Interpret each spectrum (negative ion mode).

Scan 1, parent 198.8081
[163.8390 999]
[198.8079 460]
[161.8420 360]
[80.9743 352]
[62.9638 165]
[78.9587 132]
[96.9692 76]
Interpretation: Likely inorganic or metal-containing ion. The spectrum may be mixed. Observed at 1.7 min. CE 35.

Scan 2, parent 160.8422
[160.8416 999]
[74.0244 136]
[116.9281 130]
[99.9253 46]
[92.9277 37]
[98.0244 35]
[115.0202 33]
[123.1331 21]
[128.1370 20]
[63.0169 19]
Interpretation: Unknown. Observed at 1.7 min. CE 35.

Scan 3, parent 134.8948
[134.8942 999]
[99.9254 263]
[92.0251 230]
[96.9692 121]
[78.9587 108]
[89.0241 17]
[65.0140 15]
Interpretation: No confident match or formula. Observed at 1.7 min. CE 35.

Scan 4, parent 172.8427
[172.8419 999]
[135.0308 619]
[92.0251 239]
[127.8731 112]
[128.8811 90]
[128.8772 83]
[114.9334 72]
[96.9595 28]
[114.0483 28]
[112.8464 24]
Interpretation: Likely inorganic or metal-containing ion. A better scan would help confirm this. Observed at 1.7 min. CE 35.

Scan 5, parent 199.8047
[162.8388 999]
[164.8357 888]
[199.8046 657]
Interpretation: Likely inorganic or metal-containing ion. Observed at 1.7 min. CE 35.

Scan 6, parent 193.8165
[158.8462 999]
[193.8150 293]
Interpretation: Likely inorganic or metal-containing ion. A better scan would help confirm this. Observed at 1.7 min. CE 35.

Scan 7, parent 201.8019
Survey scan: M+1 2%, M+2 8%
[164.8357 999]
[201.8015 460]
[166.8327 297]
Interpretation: Likely inorganic or metal-containing ion. A better scan would help confirm this. Observed at 1.7 min. CE 35.

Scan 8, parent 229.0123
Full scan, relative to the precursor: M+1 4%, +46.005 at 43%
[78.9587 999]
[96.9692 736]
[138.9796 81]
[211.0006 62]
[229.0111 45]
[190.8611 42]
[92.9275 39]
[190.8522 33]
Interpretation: Tentatively Ribose-5-phosphate, O=CC(O)C(O)C(O)COP(=O)(O)O (C5H11O8P, [M-H]-). Observed at 1.7 min. CE 35.
Candidates for C5H11O8P [M-H]-, with the chance of each: Ribose-5-phosphate, O=CC(O)C(O)C(O)COP(=O)(O)O (58%) | Ribose 5-phosphate, O=P(O)(O)OCC1OC(O)C(O)C1O (8%) | other (34%)
Peaks: 78.9587 = O3P- | 96.9692 = H2O4P- | 138.9796 = C2H4O5P- (loss of C3H6O3) | 211.0006 = C5H8O7P- (loss of H2O) | 229.0111 = C5H10O8P- (precursor)

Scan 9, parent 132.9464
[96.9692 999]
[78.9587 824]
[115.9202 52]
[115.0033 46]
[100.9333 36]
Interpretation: Likely inorganic or metal-containing ion. A better scan would help confirm this. Observed at 1.7 min. CE 35.

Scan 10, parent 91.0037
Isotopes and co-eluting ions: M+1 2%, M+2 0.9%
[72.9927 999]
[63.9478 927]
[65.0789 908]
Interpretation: Ion formula C2H3O4-; adduct and structure open. Observed at 1.7 min. CE 35.

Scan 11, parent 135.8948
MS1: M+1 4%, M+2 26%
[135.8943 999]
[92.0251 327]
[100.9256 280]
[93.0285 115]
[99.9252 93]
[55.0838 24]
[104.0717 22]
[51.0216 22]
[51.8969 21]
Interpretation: Unassigned. Observed at 1.7 min. CE 35.

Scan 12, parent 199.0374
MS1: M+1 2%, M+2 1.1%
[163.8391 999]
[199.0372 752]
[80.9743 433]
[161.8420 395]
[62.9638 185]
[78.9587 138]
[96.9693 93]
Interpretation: Likely inorganic or metal-containing ion. Observed at 1.7 min. CE 35.

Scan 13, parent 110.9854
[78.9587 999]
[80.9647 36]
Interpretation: [M-H]- of CH5O4P, probably Methyl dihydrogen phosphate, COP(=O)(O)O. The spectrum may be mixed. Observed at 1.7 min. CE 35.
Candidates for CH5O4P [M-H]-, with the chance of each: Methyl dihydrogen phosphate, COP(=O)(O)O (81%) | other (19%)
Peaks: 78.9587 = O3P- metaphosphate

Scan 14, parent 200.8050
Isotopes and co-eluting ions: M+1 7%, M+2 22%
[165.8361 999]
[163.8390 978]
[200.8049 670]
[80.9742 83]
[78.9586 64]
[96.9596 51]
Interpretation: Likely inorganic or metal-containing ion. Observed at 1.7 min. CE 35.

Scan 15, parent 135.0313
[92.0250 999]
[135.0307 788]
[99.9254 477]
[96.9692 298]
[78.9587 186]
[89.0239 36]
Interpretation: Ion formula C5H3N4O-; adduct and structure open. A better scan would help confirm this. The spectrum may be mixed. Observed at 1.7 min. CE 35.
Peaks: 92.0250 = C4H2N3- (loss of HNCO) | 135.0307 = C5H3N4O- (precursor)

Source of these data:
Sample origin: Homo sapiens
Mass spectrometer: Thermo Fusion Tribrid Orbitrap
Treatment: after FMT-AID
Clinical group: ulcerative colitis
Material: colon biopsy
Sample metadata: factor: Post-FMT; chromatography: Reversed phase; ACQUITY UPLC CSH C18 (100 x 1 mm, 1.7 um); sample source: Biopsy
Title: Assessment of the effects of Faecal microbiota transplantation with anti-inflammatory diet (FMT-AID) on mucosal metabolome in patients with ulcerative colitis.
